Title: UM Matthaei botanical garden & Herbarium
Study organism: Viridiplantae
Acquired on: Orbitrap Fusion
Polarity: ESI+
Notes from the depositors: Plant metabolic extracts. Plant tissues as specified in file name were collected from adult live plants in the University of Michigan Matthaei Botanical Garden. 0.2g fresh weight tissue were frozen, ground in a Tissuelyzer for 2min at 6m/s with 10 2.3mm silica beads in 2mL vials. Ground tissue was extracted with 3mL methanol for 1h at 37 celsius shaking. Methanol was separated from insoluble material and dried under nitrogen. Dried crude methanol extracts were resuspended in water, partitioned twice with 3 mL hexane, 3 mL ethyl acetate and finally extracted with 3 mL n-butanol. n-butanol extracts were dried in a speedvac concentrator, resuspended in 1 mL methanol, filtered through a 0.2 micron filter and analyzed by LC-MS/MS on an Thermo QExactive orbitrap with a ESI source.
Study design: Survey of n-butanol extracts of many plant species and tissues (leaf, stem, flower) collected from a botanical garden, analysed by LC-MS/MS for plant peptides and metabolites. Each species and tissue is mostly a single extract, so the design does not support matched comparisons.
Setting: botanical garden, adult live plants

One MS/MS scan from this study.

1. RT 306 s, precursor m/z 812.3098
169.0475|0.03 [C6H10NaO4+] 220.0715|0.03 352.1154|0.21 [C18H19NNaO5+] 392.1445|0.02 [C30H18N+] 422.1815|0.03 [C21H28NO8+] 435.1624|0.05 [C20H28NaO9+] 437.1415|0.06 448.1588|0.05 [C20H27NNaO9+] 451.1581|0.47 [C20H28NaO10+] 480.1506|0.02 [C22H26NO11+] 550.2051|0.04 [C28H33NNaO9+] 598.2272|0.23 812.3099|1.00 [C39H51NNaO16+ precursor]
Interpretation: Likely formula C39H51NO16 ([M+Na]+, ion C39H51NNaO16+). This ion alone may not settle the call.
